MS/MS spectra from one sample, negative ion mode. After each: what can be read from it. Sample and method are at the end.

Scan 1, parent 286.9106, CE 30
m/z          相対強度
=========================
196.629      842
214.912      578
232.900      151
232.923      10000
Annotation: Reads as inorganic or metal-containing ion. A better scan would help confirm this. (p = 0.78). Observed at 1.1 min.

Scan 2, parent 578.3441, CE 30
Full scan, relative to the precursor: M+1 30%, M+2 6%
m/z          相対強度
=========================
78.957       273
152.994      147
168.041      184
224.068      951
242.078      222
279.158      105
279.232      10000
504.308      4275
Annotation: Ion formula probably C28H53NO9P-. Likely class: Glycerophospholipids. (p = 0.90). Observed at 1.2 min.

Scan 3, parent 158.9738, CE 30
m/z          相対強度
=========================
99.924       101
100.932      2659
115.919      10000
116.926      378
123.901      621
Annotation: Reads as inorganic or metal-containing ion. (p = 0.80). Observed at 1.2 min.

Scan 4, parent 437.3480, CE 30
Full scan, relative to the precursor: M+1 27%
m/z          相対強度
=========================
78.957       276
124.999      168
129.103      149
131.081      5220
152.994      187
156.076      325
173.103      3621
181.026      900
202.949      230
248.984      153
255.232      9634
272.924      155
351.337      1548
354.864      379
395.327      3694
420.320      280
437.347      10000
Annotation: Likely the lipid FA 18:1 amide of arginine (C24H46N4O3, [M-H]-). (p = 0.72). Observed at 1.2 min.

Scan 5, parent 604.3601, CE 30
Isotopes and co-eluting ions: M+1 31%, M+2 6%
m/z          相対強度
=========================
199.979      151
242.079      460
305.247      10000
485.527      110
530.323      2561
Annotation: Ion C30H55NO9P-, likely [M+CH3COO]- of C28H52NO7P; structure open. Likely class: Glycerophospholipids. (p = 0.87). Observed at 1.3 min.

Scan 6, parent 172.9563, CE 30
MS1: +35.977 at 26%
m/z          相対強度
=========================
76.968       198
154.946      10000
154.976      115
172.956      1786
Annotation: Losses from the precursor: H2O to 154.946. Ion formula probably C7H3Cl2O-. May be an in-source fragment. (p = 0.83). Observed at 1.3 min.

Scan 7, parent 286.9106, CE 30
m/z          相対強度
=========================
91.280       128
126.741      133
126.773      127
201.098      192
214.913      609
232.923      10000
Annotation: Reads as inorganic or metal-containing ion. A better scan would help confirm this. (p = 0.78). Observed at 1.3 min.

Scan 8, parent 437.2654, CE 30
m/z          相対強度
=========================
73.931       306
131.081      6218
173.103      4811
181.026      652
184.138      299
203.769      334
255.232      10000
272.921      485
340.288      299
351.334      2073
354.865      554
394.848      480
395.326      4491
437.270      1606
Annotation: Ion formula probably C21H42O7P-. Another ion of the same compound would help confirm this. The spectrum may be mixed. Observed at 1.3 min.

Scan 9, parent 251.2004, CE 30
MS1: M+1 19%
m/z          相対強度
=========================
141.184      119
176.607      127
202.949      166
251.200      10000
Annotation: The ion is C16H27O2-. A better scan would help confirm this. Observed at 1.3 min.

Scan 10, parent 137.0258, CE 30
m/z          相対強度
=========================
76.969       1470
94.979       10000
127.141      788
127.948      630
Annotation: Reads as inorganic or metal-containing ion. (p = 0.65). Observed at 1.3 min.

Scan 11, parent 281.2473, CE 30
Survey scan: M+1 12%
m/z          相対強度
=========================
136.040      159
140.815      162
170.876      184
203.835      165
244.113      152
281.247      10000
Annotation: Ion formula probably C18H33O2-. Observed at 1.3 min.

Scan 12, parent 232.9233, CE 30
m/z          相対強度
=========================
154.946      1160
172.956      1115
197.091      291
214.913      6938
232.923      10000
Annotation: Reads as inorganic or metal-containing ion. (p = 0.80). Observed at 1.3 min.

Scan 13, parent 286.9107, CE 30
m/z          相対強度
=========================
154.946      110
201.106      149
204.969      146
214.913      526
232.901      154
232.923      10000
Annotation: Reads as metal adduct ion. (p = 0.62). Observed at 1.3 min.

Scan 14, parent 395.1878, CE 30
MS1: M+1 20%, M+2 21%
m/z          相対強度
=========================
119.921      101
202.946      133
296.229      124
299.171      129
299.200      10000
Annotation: Ion formula probably C21H31O5S-. (p = 0.55). Observed at 1.4 min.

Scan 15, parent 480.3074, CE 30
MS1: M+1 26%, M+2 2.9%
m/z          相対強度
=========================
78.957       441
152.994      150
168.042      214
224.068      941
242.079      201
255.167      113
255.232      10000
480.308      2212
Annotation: Ion C23H47NO7P-, likely [M-H]- of C23H48NO7P; structure open. Likely class: Glycerophospholipids. (p = 0.99). Observed at 1.4 min.
Possible structures for C23H48NO7P [M-H]- (probability): CCCCCCCCCCCCCCCC(=O)OCC(O)COP(=O)(O)OCCN(C)C 0.30 | none of these 0.70

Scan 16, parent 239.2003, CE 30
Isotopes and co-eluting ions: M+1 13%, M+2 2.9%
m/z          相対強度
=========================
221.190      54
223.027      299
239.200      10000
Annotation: Losses from the precursor: H2O to 221.190. Ion formula probably C15H27O2-. A better scan would help confirm this. Observed at 1.4 min.

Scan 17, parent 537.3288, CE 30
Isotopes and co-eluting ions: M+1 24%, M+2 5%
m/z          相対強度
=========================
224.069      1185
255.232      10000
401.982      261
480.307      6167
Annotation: Ion C25H50N2O8P-, likely [M-H]- of C25H51N2O8P; structure open. Likely class: Glycerophospholipids. (p = 0.84). Observed at 1.4 min.
Possible structures for C25H51N2O8P [M-H]- (probability): CCCCCCCCCCCCCCCC(=O)OCC(COP(=O)(O)OCCN(C)C)OC(=O)NC (in silico) 0.15 | none of these 0.85

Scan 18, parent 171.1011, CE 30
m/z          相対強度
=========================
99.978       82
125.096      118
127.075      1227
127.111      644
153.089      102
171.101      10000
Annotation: Losses from the precursor: CO2 to 127.111. Ion formula probably C9H15O3-. Observed at 1.4 min.

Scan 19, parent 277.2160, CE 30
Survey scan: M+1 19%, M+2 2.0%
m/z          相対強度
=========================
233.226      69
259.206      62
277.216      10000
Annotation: Losses from the precursor: CO2 to 233.226. Ion C18H29O2-, likely [M-H]- of C18H30O2; structure open. Likely class: Fatty Acyls. (p = 0.95). Observed at 1.5 min.

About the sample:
Mass spectrometer: Thermo Q Exactive Plus Orbitrap
Study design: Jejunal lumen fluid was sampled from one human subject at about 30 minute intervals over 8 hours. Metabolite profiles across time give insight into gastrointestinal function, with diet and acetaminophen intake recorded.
Method: CSH, negative mode
Run type: pooled QC
Run details: material: Jejunum
Data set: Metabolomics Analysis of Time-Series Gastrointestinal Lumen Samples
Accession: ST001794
